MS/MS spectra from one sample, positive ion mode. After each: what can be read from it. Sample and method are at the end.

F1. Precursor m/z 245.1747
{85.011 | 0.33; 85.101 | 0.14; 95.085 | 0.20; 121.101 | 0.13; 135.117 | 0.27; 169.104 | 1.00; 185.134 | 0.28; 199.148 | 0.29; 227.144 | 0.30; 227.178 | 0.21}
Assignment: Tentative composition C13H25O4+. This spectrum alone may not be enough to confirm it. Eluted at 13.7 min.

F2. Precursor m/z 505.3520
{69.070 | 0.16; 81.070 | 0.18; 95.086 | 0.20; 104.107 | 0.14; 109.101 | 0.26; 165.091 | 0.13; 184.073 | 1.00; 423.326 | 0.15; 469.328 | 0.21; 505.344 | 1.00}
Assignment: By mass alone: 109.101 C8H13+, 104.107 C5H14NO+, 95.086 C7H11+, 81.070 C6H9+, 69.070 C5H9+. Eluted at 13.7 min.

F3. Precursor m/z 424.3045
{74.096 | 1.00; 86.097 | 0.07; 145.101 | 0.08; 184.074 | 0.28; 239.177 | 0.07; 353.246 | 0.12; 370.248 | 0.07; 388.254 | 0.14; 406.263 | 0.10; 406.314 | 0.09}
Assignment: By mass alone: 145.101 C11H13+, 86.097 C5H12N+, 74.096 C4H12N+. Eluted at 13.7 min.

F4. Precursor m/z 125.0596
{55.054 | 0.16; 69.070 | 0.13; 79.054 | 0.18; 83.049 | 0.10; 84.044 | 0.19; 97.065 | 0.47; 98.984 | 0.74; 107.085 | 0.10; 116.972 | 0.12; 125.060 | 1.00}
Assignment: Composition C7H9O2+; not identified further. Eluted at 13.7 min.

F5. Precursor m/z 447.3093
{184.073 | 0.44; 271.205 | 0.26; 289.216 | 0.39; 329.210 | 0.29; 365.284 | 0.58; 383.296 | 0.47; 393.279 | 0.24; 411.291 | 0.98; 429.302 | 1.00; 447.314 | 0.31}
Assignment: Neutral losses: 3 H2O to 393.279. Eluted at 13.7 min.

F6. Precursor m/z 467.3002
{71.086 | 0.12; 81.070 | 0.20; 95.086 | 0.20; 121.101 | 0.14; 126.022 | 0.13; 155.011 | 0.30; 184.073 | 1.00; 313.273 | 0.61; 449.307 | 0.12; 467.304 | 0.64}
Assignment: By mass alone: 121.101 C9H13+, 95.086 C7H11+, 81.070 C6H9+, 71.086 C5H11+. Eluted at 13.7 min.

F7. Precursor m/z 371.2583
{89.060 | 0.11; 133.086 | 0.07; 145.101 | 0.03 = C11H13+; 159.117 | 0.03 = C12H15+; 177.112 | 0.03; 184.073 | 0.04; 259.169 | 0.03 = C17H23O2+; 335.239 | 0.09; 353.247 | 0.34 = C24H33O2+ (H2O lost); 371.258 | 1.00 = C24H35O3+ (precursor)}
Assignment: Composition C24H35O3+; not identified further. Class: Steroids and steroid derivatives. This scan alone may not settle the call. Estimated probability 0.93. Eluted at 13.8 min.
Possible structures (probability): 34% 3-alpha-7-beta-12-keto, CC(CCC(=O)O)C1CCC2C3C(O)CC4CC(O)CCC4(C)C3CC(=O)C12C as [M+H-2H2O]+; 6% 9(11),(5beta)-Cholenic acid-3alpha-ol-12-one, CC(CCC(=O)O)C1CCC2C3CCC4CC(O)CCC4(C)C3=CC(=O)C12C as [M+H-H2O]+; 3% 3alpha,12beta-Dihydroxy-11-oxo-5beta-cholan-24-oic Acid, CC(CCC(=O)O)C1CCC2C3CCC4CC(O)CCC4(C)C3C(=O)C(O)C12C as [M+H-2H2O]+; 57% other

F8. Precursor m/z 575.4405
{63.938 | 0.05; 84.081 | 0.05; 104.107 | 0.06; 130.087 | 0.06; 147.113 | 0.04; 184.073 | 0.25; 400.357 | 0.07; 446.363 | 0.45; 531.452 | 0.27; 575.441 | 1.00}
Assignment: Neutral losses: CO2 to 531.452. By mass alone: 147.113 C6H15N2O2+, 130.087 C6H12NO2+, 104.107 C5H14NO+, 84.081 C5H10N+. Eluted at 13.9 min.

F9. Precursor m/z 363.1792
{69.070 | 0.17 = C5H9+; 257.117 | 0.23 = C16H17O3+; 275.127 | 0.32 = C16H19O4+ (C4H8O2 lost); 289.106 | 0.19 = C16H17O5+ (C4H10O lost); 299.164 | 0.30 = C19H23O3+ (CH2O2 + H2O lost); 307.118 | 0.25 = C16H19O6+ (C4H8 lost); 317.175 | 0.19 = C19H25O4+ (CH2O2 lost); 327.158 | 0.35; 345.170 | 0.67 = C20H25O5+ (H2O lost); 363.179 | 1.00 = C20H27O6+ (precursor)}
Assignment: C20H27O6+; most likely C20H26O6 as [M+H]+. No structure assigned. Estimated probability 0.72. Eluted at 13.9 min.
Possible structures for C20H28O7 [M+H-H2O]+ (probability): 16% CC(C)=CCC1(O)C(O)=C(C(=O)C(C)C)C(=O)C1(O)C(=O)C=CC(C)(C)O; 84% other

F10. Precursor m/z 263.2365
{81.070 | 0.25 = C6H9+; 95.086 | 0.20 = C7H11+; 109.101 | 0.20 = C8H13+; 121.101 | 0.16 = C9H13+; 123.117 | 0.16 = C9H15+; 149.133 | 0.12 = C11H17+; 161.132 | 0.11 = C12H17+; 231.114 | 0.11; 245.226 | 0.53 = C18H29+ (H2O lost); 263.237 | 1.00 = C18H31O+ (precursor)}
Assignment: Composition C18H31O+; not identified further. Class: Fatty Acyls. Estimated probability 1.00. Eluted at 14.0 min.

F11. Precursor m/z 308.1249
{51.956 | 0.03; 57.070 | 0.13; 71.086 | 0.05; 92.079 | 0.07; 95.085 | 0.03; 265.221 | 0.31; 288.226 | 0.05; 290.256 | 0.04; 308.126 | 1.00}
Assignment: Composition C17H19NNaO3+; not identified further. This ion alone may not settle the call. Eluted at 14.0 min.

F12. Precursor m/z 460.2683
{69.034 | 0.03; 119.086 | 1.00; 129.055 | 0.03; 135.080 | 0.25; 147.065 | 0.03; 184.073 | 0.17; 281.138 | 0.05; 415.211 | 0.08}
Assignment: Candidate ion formulas, none certain: C26H38NO6+ (score 0.82, explains 94%). Assuming C26H38NO6+: peaks explained: 415.211 C24H31O6+, 281.138 C15H21O5+, 135.080 C9H11O+, 119.086 C9H11+. Eluted at 14.0 min.

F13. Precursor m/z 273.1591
{73.104 | 0.05; 108.081 | 0.11 = C7H10N+; 120.081 | 0.08 = C8H10N+; 188.106 | 0.07 = C12H14NO+ (C4H7NO lost); 227.180 | 0.05; 228.137 | 0.05 = C15H18NO+ (CH3NO lost); 245.165 | 0.75 = C15H21N2O+ (CO lost); 255.150 | 0.08 = C16H19N2O+ (H2O lost); 255.210 | 0.10; 273.160 | 1.00 = C16H21N2O2+ (precursor)}
Assignment: C16H21N2O2+; most likely C16H20N2O2 as [M+H]+. No structure assigned. Estimated probability 0.80. Eluted at 14.1 min.
Possible structures for C16H20N2O2 [M+H]+ (probability): 7% CCc1c(C=O)[nH]c(C=C2NC(=O)C(C)=C2C)c1CC; 7% CCC1=C(C)C(=O)NC1=Cc1[nH]c(C=O)c(CC)c1C; 3% CCc1c(C=O)[nH]c(-c2[nH]c(C=O)c(CC)c2C)c1C; 83% other

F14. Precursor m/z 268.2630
{57.070 | 0.06 = C4H9+; 60.045 | 0.14 = C2H6NO+; 69.070 | 0.06 = C5H9+; 71.086 | 0.06 = C5H11+; 72.044 | 0.17 = C3H6NO+; 83.086 | 0.08 = C6H11+; 97.101 | 0.08 = C7H13+; 212.200 | 0.06 = C13H26NO+ (C4H8 lost); 226.253 | 0.72 = C15H32N+ (C2H2O lost); 268.263 | 1.00 = C17H34NO+ (precursor)}
Assignment: Tentative composition C17H34NO+. This spectrum alone may not be enough to confirm it. Estimated probability 0.70. Eluted at 14.2 min.

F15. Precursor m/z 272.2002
{64.075 | 0.01; 89.091 | 0.01; 89.963 | 0.01; 122.146 | 0.01; 174.128 | 0.13 = C12H16N+ (C6H10O lost); 199.135 | 0.02 = C14H17N+•; 214.159 | 0.19 = C15H20N+ (C3H6O lost); 215.166 | 0.01; 237.941 | 0.01; 272.201 | 1.00 = C18H26NO+ (precursor)}
Assignment: Tentative composition C18H26NO+. Estimated probability 0.84. Eluted at 14.4 min.

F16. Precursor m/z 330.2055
{70.065 | 0.10 = C4H8N+; 72.081 | 0.46 = C4H10N+; 84.081 | 0.07 = C5H10N+; 98.060 | 0.07 = C5H8NO+; 126.947 | 0.04; 135.044 | 0.57 = C8H7O2+; 208.170 | 0.18 = C13H22NO+; 233.091 | 0.05; 289.153 | 0.35; 330.206 | 1.00 = C20H28NO3+ (precursor)}
Assignment: [M+H]+ of C20H27NO3; best candidate, uncertain: Piperamide-C9:1, O=C(CCCCCCC=Cc1ccc2c(c1)OCO2)N1CCCC1. Class: Benzodioxoles. Estimated probability 0.69. Eluted at 14.5 min.
Possible structures for C20H27NO3 [M+H]+ (probability): 69% Piperamide-C9:1, O=C(CCCCCCC=Cc1ccc2c(c1)OCO2)N1CCCC1; 31% other

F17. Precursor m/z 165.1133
{83.024 | 0.15; 83.060 | 0.14 = C4H7N2+ (C4H6N2 lost); 88.951 | 0.05; 112.945 | 0.05; 113.964 | 0.08; 124.050 | 0.10; 124.087 | 1.00 = C6H10N3+ (C2H3N lost); 133.975 | 0.08; 148.087 | 0.09 = C8H10N3+ (NH3 lost); 165.113 | 0.57 = C8H13N4+ (precursor)}
Assignment: Composition C8H13N4+; not identified further. This scan alone may not settle the call. Estimated probability 0.92. Eluted at 14.8 min.

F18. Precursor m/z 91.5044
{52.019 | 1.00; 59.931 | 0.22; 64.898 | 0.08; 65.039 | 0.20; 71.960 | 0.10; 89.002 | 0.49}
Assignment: No confident match or formula. Eluted at 14.9 min.

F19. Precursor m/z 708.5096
{55.029 | 0.04; 184.073 | 0.14; 439.204 | 0.08; 487.109 | 0.04; 495.265 | 0.82 = C25H45KO5P+; 551.328 | 1.00 = C29H53KO5P+; 607.390 | 0.83 = C33H61KO5P+; 663.453 | 0.61 = C37H69KO5P+ (C2H7N lost); 674.571 | 0.04}
Assignment: Tentative composition C39H76KNO5P+. This ion alone may not settle the call. Estimated probability 0.67. Eluted at 14.9 min.

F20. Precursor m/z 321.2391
{69.070 | 0.19 = C5H9+; 81.070 | 0.14 = C6H9+; 83.085 | 0.24 = C6H11+; 95.085 | 0.19 = C7H11+; 97.101 | 0.24 = C7H13+; 109.101 | 0.13 = C8H13+; 111.117 | 0.14 = C8H15+; 135.117 | 0.10 = C10H15+; 303.304 | 0.25; 321.240 | 1.00 = C18H34NaO3+ (precursor)}
Assignment: Tentative composition C18H34NaO3+. Estimated probability 0.50. Eluted at 15.0 min.

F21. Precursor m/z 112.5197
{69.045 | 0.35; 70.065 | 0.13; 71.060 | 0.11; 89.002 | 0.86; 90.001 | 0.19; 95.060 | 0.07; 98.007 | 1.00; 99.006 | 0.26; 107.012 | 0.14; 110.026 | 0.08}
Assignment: No annotation. Eluted at 15.1 min.

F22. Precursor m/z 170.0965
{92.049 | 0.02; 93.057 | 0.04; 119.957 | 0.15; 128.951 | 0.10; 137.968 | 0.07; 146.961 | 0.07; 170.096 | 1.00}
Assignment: Composition C12H12N+; not identified further. Eluted at 15.4 min.

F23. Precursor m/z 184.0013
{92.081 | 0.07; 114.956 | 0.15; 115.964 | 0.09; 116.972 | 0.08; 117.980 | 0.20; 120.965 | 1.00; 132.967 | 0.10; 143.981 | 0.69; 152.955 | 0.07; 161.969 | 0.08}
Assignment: Reads as inorganic or metal-containing ion. Estimated probability 0.80. Eluted at 15.8 min.

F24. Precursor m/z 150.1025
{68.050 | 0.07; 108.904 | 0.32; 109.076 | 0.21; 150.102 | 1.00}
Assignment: Tentative composition C8H12N3+. Eluted at 16.4 min.

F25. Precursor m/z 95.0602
{53.998 | 0.23; 54.000 | 0.05; 54.034 | 0.23 = C3H4N+ (C2H3N lost); 67.054 | 0.11; 68.050 | 0.17 = C4H6N+ (HCN lost); 78.034 | 0.06 = C5H4N+ (NH3 lost); 89.059 | 0.05; 95.060 | 1.00 = C5H7N2+ (precursor)}
Assignment: Composition C5H7N2+; not identified further. Estimated probability 1.00. Eluted at 16.7 min.

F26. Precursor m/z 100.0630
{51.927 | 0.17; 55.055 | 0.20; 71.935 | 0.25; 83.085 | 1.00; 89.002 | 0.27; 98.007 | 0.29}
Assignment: By mass alone: 55.055 C4H7+. Eluted at 17.2 min.

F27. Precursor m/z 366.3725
{57.070 | 0.25 = C4H9+; 69.070 | 0.23 = C5H9+; 81.070 | 0.23 = C6H9+; 83.085 | 0.28 = C6H11+; 95.086 | 0.22 = C7H11+; 97.101 | 0.39 = C7H13+; 111.117 | 0.22 = C8H15+; 331.336 | 0.35 = C24H43+ (H2O + NH3 lost); 349.346 | 0.45 = C24H45O+ (NH3 lost); 366.373 | 1.00 = C24H48NO+ (precursor)}
Assignment: Tentatively the lipid FA 24:1 amide (C24H47NO, [M+H]+). Estimated probability 0.53. Eluted at 18.0 min.

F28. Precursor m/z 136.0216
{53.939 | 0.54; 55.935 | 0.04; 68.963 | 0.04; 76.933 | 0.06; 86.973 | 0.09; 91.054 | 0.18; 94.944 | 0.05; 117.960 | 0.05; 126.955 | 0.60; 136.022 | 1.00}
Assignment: Reads as inorganic or metal-containing ion. Estimated probability 0.80. Eluted at 18.1 min.

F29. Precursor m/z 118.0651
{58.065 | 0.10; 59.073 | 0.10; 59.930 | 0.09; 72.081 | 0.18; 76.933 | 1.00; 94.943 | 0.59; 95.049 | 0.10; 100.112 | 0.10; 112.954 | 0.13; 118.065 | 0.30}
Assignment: Composition C8H8N+; not identified further. Eluted at 18.3 min.

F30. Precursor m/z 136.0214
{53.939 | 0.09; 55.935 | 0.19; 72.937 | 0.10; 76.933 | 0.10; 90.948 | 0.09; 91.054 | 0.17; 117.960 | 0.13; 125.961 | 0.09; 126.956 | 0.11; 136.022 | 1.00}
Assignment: Reads as inorganic or metal-containing ion. Estimated probability 0.80. Eluted at 18.8 min.

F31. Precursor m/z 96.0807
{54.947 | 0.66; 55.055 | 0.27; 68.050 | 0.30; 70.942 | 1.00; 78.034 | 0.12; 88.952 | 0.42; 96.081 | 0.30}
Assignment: Tentative composition C6H10N+. Eluted at 19.5 min.

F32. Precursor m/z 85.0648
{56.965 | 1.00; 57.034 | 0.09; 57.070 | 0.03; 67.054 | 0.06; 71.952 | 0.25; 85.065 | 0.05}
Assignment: C5H9O+; most likely C5H8O as [M+H]+. No structure assigned. Much of the strong signal is not assigned to this ion. Eluted at 19.6 min.

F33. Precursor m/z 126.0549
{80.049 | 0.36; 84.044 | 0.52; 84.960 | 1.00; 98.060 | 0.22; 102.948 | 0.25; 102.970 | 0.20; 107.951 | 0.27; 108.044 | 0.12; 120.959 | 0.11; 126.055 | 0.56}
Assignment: Composition C6H8NO2+; not identified further. Eluted at 19.9 min.

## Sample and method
Source: Homo sapiens
Sample: extract: lyophilized; treatment: vegan diet; material: stool; method: LC-MS/MS positive, data-dependent MS2 setting IE1
Data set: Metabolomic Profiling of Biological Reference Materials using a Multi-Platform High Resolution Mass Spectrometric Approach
